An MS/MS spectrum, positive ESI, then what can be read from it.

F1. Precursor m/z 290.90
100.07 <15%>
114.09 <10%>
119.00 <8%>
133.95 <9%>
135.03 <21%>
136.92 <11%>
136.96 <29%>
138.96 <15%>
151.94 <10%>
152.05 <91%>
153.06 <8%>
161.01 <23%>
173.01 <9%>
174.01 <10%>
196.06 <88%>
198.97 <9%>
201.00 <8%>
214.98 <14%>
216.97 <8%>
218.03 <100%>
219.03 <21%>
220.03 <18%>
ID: Reads as inorganic or metal-containing ion. A better scan would help confirm this. Confidence 0.78. tR 358 s.

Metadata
Organism or sample type: Brachypodium distachyon
Mass spectrometer: TripleTOF 6600
Preparation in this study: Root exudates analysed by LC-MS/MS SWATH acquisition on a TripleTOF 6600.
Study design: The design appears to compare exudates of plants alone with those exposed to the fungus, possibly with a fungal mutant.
Material: root exudate
Method: LC-MS/MS SWATH, TripleTOF 6600
Study: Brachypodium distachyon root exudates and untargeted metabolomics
Keywords: Untargeted metabolomics
